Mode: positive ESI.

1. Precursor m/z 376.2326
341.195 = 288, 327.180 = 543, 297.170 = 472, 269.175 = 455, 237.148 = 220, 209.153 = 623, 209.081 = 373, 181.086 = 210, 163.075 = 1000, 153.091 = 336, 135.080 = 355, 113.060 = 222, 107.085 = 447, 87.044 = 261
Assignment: Best ion formula, uncertain: C18H34NO7+. (p = 0.57). tR 5.6 min.
Annotated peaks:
  341.195 C18H29O6+
  327.180 C17H27O6+
  297.170 C16H25O5+
  269.175 C15H25O4+
  209.153 C13H21O2+
  181.086 C10H13O3+
  163.075 C10H11O2+
  153.091 C9H13O2+
  135.080 C9H11O+
  113.060 C6H9O2+
  107.085 C8H11+
  87.044 C4H7O2+

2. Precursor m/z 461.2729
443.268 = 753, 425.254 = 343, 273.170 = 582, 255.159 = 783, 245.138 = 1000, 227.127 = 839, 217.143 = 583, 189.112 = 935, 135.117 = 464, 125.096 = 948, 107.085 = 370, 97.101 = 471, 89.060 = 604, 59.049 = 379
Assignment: Best ion formula, uncertain: C23H41O9+. tR 5.3 min.
Annotated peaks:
  425.254 C23H37O7+
  273.170 C14H25O5+
  255.159 C14H23O4+
  245.138 C12H21O5+
  227.127 C12H19O4+
  217.143 C11H21O4+
  189.112 C9H17O4+
  135.117 C10H15+
  125.096 C8H13O+
  107.085 C8H11+
  97.101 C7H13+
  89.060 C4H9O2+
  59.049 C3H7O+

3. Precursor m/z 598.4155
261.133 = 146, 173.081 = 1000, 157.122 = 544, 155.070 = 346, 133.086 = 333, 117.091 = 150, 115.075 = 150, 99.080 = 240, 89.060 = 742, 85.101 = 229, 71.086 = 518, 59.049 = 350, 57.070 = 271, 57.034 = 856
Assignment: Candidate ion formulas, none certain: C29H60NO11+, score 0.58. Top candidate: [M+NH4]+ of C29H56O11. Under C29H60NO11+: fragment formulas: 261.133 C12H21O6+, 173.081 C8H13O4+, 157.122 C9H17O2+, 155.070 C8H11O3+, 133.086 C6H13O3+, 117.091 C6H13O2+, 115.075 C6H11O2+, 99.080 C6H11O+, 89.060 C4H9O2+, 85.101 C6H13+, 71.086 C5H11+, 59.049 C3H7O+, 57.070 C4H9+, 57.034 C3H5O+. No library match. tR 6.6 min.

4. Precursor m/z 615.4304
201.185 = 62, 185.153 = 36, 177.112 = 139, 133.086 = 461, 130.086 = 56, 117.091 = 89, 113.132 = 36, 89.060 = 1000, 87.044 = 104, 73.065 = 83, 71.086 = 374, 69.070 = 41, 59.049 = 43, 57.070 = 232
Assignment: Tentatively CCCCCCCCOCCOCCOCCOCCOCCOCCOCCOCCOCCOCCOCCO or a related isomer (C30H62O12, [M+H]+). Class: Organooxygen compounds. (p = 0.51). tR 5.8 min.
Annotated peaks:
  201.185 C12H25O2+
  177.112 C8H17O4+
  133.086 C6H13O3+
  117.091 C6H13O2+
  89.060 C4H9O2+
  87.044 C4H7O2+
  73.065 C4H9O+
  71.086 C5H11+
  69.070 C5H9+
  59.049 C3H7O+
  57.070 C4H9+
Candidates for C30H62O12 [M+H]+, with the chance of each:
  CCCCCCCCOCCOCCOCCOCCOCCOCCOCCOCCOCCOCCOCCO (26%)
  not listed (74%)

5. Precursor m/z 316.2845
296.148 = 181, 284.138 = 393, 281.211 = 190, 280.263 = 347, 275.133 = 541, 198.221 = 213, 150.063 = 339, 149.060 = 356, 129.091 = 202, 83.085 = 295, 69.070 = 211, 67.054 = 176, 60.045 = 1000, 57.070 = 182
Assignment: Best ion formula, uncertain: C18H38NO3+. (p = 0.86). tR 5.4 min.
Annotated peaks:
  280.263 C18H34NO+
  198.221 C13H28N+
  129.091 C7H13O2+
  83.085 C6H11+
  69.070 C5H9+
  67.054 C5H7+
  60.045 C2H6NO+
  57.070 C4H9+

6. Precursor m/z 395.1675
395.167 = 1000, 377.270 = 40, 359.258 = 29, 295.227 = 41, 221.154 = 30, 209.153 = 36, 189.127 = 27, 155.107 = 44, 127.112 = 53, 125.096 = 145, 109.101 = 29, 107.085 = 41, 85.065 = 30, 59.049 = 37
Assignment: C18H28NaO8+; most likely C18H28O8 as [M+Na]+. No structure assigned. Another ion of the same compound would help confirm this. (p = 0.89). tR 5.1 min.
Annotated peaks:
  395.167 C18H28NaO8+ (precursor)
  221.154 C14H21O2+
  209.153 C13H21O2+
  189.127 C13H17O+
  155.107 C9H15O2+
  127.112 C8H15O+
  125.096 C8H13O+
  109.101 C8H13+
  107.085 C8H11+
  85.065 C5H9O+
  59.049 C3H7O+

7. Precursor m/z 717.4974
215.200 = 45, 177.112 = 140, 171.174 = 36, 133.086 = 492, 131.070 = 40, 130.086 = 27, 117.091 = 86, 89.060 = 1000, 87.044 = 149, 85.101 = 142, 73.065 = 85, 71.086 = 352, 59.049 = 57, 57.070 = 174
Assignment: Tentatively CCCCCCCCCOCCOCCOCCOCCOCCOCCOCCOCCOCCOCCOCCOCCOCCO (C35H72O14, [M+H]+). (p = 0.51). tR 6.1 min.
Annotated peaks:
  215.200 C13H27O2+
  177.112 C8H17O4+
  133.086 C6H13O3+
  117.091 C6H13O2+
  89.060 C4H9O2+
  87.044 C4H7O2+
  85.101 C6H13+
  73.065 C4H9O+
  71.086 C5H11+
  59.049 C3H7O+
  57.070 C4H9+
Candidates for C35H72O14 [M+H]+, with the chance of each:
  CCCCCCCCCOCCOCCOCCOCCOCCOCCOCCOCCOCCOCCOCCOCCOCCO (51%)
  not listed (49%)

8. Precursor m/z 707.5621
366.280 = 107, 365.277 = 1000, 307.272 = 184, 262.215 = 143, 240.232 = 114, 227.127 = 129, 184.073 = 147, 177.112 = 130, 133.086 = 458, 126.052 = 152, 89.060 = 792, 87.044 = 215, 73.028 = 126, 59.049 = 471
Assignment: Best ion formula, uncertain: C38H76N4NaO6+. (p = 0.88). tR 5.2 min.
Annotated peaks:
  365.277 C19H38N2NaO3+
  307.272 C17H36N2NaO+
  262.215 C15H29NNaO+
  240.232 C15H30NO+
  126.052 C4H9NNaO2+
  87.044 C4H7O2+
  73.028 C3H5O2+
  59.049 C3H7O+

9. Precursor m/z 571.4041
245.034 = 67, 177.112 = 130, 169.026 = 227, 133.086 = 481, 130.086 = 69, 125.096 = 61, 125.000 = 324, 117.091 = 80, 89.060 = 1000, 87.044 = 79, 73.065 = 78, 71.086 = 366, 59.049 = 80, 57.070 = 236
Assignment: C28H59O11+; most likely C28H58O11 as [M+H]+. No structure assigned. (p = 0.76). tR 5.8 min.
Annotated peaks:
  177.112 C8H17O4+
  133.086 C6H13O3+
  125.096 C8H13O+
  117.091 C6H13O2+
  89.060 C4H9O2+
  87.044 C4H7O2+
  73.065 C4H9O+
  71.086 C5H11+
  59.049 C3H7O+
  57.070 C4H9+
Candidates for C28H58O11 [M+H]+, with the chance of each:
  CCCCCCCCOCCOCCOCCOCCOCCOCCOCCOCCOCCOCCO (31%)
  not listed (69%)

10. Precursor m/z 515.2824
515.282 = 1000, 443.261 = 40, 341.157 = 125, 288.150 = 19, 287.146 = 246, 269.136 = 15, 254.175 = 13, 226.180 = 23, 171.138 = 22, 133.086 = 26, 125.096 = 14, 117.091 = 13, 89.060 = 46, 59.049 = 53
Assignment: Best ion formula, uncertain: C24H44NaO10+. Another ion of the same compound would help confirm this. (p = 0.60). tR 5.4 min.
Annotated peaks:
  515.282 C24H44NaO10+ (precursor)
  443.261 C21H40NaO8+
  341.157 C15H26NaO7+
  287.146 C12H24NaO6+
  269.136 C12H22NaO5+
  171.138 C10H19O2+
  133.086 C6H13O3+
  125.096 C8H13O+
  117.091 C6H13O2+
  89.060 C4H9O2+
  59.049 C3H7O+

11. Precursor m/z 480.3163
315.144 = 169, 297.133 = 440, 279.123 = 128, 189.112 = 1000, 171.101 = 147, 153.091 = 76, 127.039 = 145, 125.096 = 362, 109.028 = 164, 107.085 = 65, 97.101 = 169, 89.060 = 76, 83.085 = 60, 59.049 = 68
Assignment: Best ion formula, uncertain: C23H46NO9+. The call may need more than this one scan. (p = 0.54). tR 5.5 min.
Annotated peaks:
  189.112 C9H17O4+
  171.101 C9H15O3+
  153.091 C9H13O2+
  127.039 C6H7O3+
  125.096 C8H13O+
  109.028 C6H5O2+
  107.085 C8H11+
  97.101 C7H13+
  89.060 C4H9O2+
  83.085 C6H11+
  59.049 C3H7O+

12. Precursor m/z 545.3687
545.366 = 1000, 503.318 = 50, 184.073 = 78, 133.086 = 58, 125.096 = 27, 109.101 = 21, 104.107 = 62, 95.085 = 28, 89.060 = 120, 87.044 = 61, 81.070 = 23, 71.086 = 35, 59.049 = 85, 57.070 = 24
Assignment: Small ions: 133.086 C6H13O3+, 125.096 C8H13O+, 109.101 C8H13+, 104.107 C5H14NO+, 95.085 C7H11+, 89.060 C4H9O2+, 87.044 C4H7O2+, 81.070 C6H9+, 71.086 C5H11+, 59.049 C3H7O+, 57.070 C4H9+. Often a marker: 133.086 (polyethylene glycol unit), 104.107 (choline), 89.060 (polyethylene glycol unit); isomers are possible. Formula: undetermined. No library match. tR 6.3 min.

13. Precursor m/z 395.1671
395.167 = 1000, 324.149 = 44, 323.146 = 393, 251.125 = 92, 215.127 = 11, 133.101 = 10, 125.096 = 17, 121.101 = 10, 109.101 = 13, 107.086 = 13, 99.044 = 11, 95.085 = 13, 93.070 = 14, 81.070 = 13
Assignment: Best ion formula, uncertain: C18H28NaO8+. (p = 0.87). tR 5.6 min.
Annotated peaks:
  395.167 C18H28NaO8+ (precursor)
  323.146 C15H24NaO6+
  251.125 C12H20NaO4+
  125.096 C8H13O+

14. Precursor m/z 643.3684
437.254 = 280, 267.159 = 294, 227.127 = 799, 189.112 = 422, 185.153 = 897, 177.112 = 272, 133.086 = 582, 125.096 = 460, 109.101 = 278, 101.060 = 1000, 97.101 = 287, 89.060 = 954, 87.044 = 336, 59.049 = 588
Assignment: C33H55O12+; most likely C33H54O12 as [M+H]+. No structure assigned. (p = 0.84). tR 6.3 min.
Annotated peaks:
  437.254 C24H37O7+
  267.159 C15H23O4+
  227.127 C12H19O4+
  189.112 C9H17O4+
  185.153 C11H21O2+
  177.112 C8H17O4+
  133.086 C6H13O3+
  125.096 C8H13O+
  109.101 C8H13+
  101.060 C5H9O2+
  97.101 C7H13+
  89.060 C4H9O2+
  87.044 C4H7O2+
  59.049 C3H7O+

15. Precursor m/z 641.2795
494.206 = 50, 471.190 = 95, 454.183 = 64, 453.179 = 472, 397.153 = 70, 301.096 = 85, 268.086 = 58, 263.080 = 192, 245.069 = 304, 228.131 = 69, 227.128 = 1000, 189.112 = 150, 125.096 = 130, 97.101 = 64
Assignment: Small ions: 125.096 C8H13O+, 97.101 C7H13+. Formula: undetermined. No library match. tR 5.8 min.

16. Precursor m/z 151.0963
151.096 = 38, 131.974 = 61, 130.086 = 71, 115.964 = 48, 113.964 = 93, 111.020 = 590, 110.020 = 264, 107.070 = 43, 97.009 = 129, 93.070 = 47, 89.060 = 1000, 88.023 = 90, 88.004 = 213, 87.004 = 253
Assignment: Tentatively Triethylene glycol, OCCOCCOCCO or a related isomer (C6H14O4, [M+H]+). Much of the strong signal is not assigned to this ion. tR 5.8 min.

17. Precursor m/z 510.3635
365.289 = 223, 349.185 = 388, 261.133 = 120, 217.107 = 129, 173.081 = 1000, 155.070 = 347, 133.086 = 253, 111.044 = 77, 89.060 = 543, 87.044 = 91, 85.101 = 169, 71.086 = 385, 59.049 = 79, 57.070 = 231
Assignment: Best ion formula, uncertain: C25H52NO9+. The call may need more than this one scan. (p = 0.54). tR 6.6 min.
Annotated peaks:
  365.289 C19H41O6+
  261.133 C12H21O6+
  217.107 C10H17O5+
  173.081 C8H13O4+
  155.070 C8H11O3+
  133.086 C6H13O3+
  111.044 C6H7O2+
  89.060 C4H9O2+
  87.044 C4H7O2+
  85.101 C6H13+
  71.086 C5H11+
  59.049 C3H7O+
  57.070 C4H9+

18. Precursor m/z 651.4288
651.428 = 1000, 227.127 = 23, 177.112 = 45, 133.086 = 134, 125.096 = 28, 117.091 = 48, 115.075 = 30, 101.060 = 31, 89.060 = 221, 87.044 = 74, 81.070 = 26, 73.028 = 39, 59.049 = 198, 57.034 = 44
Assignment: Best ion formula, uncertain: C31H64NaO12+. Another ion of the same compound would help confirm this. (p = 0.72). tR 6.3 min.
Annotated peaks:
  651.428 C31H64NaO12+ (precursor)
  227.127 C12H19O4+
  177.112 C8H17O4+
  133.086 C6H13O3+
  125.096 C8H13O+
  117.091 C6H13O2+
  115.075 C6H11O2+
  101.060 C5H9O2+
  89.060 C4H9O2+
  87.044 C4H7O2+
  81.070 C6H9+
  73.028 C3H5O2+
  59.049 C3H7O+
  57.034 C3H5O+

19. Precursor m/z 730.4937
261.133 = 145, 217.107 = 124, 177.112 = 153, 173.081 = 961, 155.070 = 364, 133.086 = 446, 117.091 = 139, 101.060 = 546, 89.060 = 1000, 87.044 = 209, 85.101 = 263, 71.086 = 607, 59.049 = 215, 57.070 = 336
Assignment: Candidate ion formulas, none certain: C35H72NO14+, score 0.51. Under C35H72NO14+: assigned ions: 261.133 C12H21O6+, 217.107 C10H17O5+, 177.112 C8H17O4+, 173.081 C8H13O4+, 155.070 C8H11O3+, 133.086 C6H13O3+, 117.091 C6H13O2+, 101.060 C5H9O2+, 89.060 C4H9O2+, 87.044 C4H7O2+, 85.101 C6H13+, 71.086 C5H11+, 59.049 C3H7O+, 57.070 C4H9+. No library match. tR 6.6 min.

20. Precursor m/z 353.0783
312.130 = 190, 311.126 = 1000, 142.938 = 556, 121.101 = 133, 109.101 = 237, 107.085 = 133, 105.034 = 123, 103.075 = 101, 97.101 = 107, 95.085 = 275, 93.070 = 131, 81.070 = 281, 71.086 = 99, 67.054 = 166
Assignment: C18H18KO5+; most likely C18H18O5 as [M+K]+. No structure assigned. A better scan would help confirm this. (p = 0.72). tR 6.0 min.
Annotated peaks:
  142.938 C2KO5+
  121.101 C9H13+
  109.101 C8H13+
  107.085 C8H11+
  105.034 C7H5O+
  103.075 C5H11O2+
  97.101 C7H13+
  95.085 C7H11+
  93.070 C7H9+
  81.070 C6H9+
  71.086 C5H11+
  67.054 C5H7+

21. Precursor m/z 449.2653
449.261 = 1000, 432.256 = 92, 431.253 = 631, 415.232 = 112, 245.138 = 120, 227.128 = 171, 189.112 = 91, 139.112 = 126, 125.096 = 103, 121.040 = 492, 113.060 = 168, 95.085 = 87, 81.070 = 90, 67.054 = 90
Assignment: Small ions: 139.112 C9H15O+, 125.096 C8H13O+, 113.060 C6H9O2+, 95.085 C7H11+, 81.070 C6H9+, 67.054 C5H7+. Candidate ion formulas, none certain: C24H37N2O6+, score 0.43. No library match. tR 5.3 min.

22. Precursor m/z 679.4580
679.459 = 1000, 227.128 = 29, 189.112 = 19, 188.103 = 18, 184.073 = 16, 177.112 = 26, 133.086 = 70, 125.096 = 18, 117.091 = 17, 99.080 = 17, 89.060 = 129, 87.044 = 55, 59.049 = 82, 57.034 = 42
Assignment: Likely PPG (11), CC(O)COC(C)COC(C)COC(C)COC(C)COC(C)COC(C)COC(C)COC(C)COC(C)COC(C)CO (C33H68O12, [M+Na]+). Class: Organooxygen compounds. Another ion of the same compound would help confirm this. (p = 0.83). tR 5.9 min.
Annotated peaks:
  679.459 C33H68NaO12+ (precursor)
  227.128 C12H19O4+
  189.112 C9H17O4+
  184.073 C9H12O4+•
  177.112 C8H17O4+
  133.086 C6H13O3+
  125.096 C8H13O+
  117.091 C6H13O2+
  99.080 C6H11O+
  89.060 C4H9O2+ (piece *COC(C)CO)
  87.044 C4H7O2+
  59.049 C3H7O+
  57.034 C3H5O+

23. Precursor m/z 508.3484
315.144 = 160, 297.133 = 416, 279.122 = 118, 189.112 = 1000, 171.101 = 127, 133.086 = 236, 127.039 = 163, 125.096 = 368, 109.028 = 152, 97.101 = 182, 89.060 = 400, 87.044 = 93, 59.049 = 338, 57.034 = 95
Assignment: Candidate ion formulas, none certain: C25H50NO9+, score 0.52. Top candidate: [M+NH4]+ of C25H46O9. Under C25H50NO9+: fragment formulas: 279.122 C15H19O5+, 189.112 C9H17O4+, 171.101 C9H15O3+, 133.086 C6H13O3+, 127.039 C6H7O3+, 125.096 C8H13O+, 109.028 C6H5O2+, 97.101 C7H13+, 89.060 C4H9O2+, 87.044 C4H7O2+, 59.049 C3H7O+, 57.034 C3H5O+. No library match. tR 6.1 min.

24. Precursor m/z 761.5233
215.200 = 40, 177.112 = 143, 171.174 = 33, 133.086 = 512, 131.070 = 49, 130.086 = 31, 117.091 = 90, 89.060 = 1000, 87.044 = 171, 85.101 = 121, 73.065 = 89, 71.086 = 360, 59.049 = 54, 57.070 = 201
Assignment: Best ion formula, uncertain: C37H77O15+. Another ion of the same compound would help confirm this. (p = 0.59). tR 6.1 min.
Annotated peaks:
  177.112 C8H17O4+
  133.086 C6H13O3+
  131.070 C6H11O3+
  117.091 C6H13O2+
  89.060 C4H9O2+
  87.044 C4H7O2+
  85.101 C6H13+
  73.065 C4H9O+
  71.086 C5H11+
  59.049 C3H7O+
  57.070 C4H9+

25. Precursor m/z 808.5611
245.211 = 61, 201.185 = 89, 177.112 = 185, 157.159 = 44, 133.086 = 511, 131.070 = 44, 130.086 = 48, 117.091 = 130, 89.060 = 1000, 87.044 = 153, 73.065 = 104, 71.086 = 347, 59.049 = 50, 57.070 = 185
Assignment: Small ions: 133.086 C6H13O3+, 117.091 C6H13O2+, 89.060 C4H9O2+, 87.044 C4H7O2+, 73.065 C4H9O+, 71.086 C5H11+, 59.049 C3H7O+, 57.070 C4H9+. Often a marker: 133.086 (polyethylene glycol unit), 89.060 (polyethylene glycol unit); isomers are possible. Formula: undetermined. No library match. tR 5.8 min.

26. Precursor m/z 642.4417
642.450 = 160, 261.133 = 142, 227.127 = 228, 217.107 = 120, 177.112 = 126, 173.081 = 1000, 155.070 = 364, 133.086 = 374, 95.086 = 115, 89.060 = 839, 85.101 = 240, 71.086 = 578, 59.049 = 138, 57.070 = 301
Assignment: Candidate ion formulas, none certain: C31H64NO12+, score 0.77. Under C31H64NO12+: peaks explained: 261.133 C12H21O6+, 227.127 C12H19O4+, 217.107 C10H17O5+, 177.112 C8H17O4+, 173.081 C8H13O4+, 155.070 C8H11O3+, 133.086 C6H13O3+, 95.086 C7H11+, 89.060 C4H9O2+, 85.101 C6H13+, 71.086 C5H11+, 59.049 C3H7O+, 57.070 C4H9+. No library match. tR 6.6 min.

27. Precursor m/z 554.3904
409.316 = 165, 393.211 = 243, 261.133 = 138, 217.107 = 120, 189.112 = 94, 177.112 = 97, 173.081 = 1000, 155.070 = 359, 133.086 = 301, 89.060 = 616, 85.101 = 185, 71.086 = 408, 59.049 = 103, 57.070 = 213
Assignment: Small ions: 173.081 C8H13O4+, 155.070 C8H11O3+, 133.086 C6H13O3+, 89.060 C4H9O2+, 85.101 C6H13+, 71.086 C5H11+, 59.049 C3H7O+, 57.070 C4H9+. Often a marker: 133.086 (polyethylene glycol unit), 89.060 (polyethylene glycol unit); isomers are possible. Candidate ion formulas, none certain: C27H56NO10+, score 0.20. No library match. tR 6.6 min.

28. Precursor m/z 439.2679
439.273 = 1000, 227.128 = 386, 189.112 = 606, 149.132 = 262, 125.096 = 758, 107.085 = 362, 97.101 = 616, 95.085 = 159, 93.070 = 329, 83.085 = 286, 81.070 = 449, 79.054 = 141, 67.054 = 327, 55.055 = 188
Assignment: Small ions: 149.132 C11H17+, 125.096 C8H13O+, 107.085 C8H11+, 97.101 C7H13+, 95.085 C7H11+, 93.070 C7H9+, 83.085 C6H11+, 81.070 C6H9+, 79.054 C6H7+, 67.054 C5H7+, 55.055 C4H7+. Candidate ion formulas, none certain: C24H39O7+, score 0.46. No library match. tR 5.3 min.

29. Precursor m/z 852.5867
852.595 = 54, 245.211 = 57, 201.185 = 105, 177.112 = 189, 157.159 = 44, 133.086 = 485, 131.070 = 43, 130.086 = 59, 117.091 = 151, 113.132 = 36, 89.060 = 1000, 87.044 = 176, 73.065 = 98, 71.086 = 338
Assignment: Small ions: 133.086 C6H13O3+, 130.086 C6H12NO2+, 117.091 C6H13O2+, 89.060 C4H9O2+, 87.044 C4H7O2+, 73.065 C4H9O+, 71.086 C5H11+. Often a marker: 133.086 (polyethylene glycol unit), 89.060 (polyethylene glycol unit); isomers are possible. Formula: undetermined. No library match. tR 5.8 min.

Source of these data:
Source given for the study: built environment
MS platform: Q Exactive
Study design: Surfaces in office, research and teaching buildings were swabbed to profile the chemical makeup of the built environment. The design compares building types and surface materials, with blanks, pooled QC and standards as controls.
Run details: extract: 50% ethanol; material: metal surface swab; setting: office building; method: C18 positive ESI Q Exactive Plus; surface location: microwave handle
Study: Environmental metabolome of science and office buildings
Keywords: built environment
Repository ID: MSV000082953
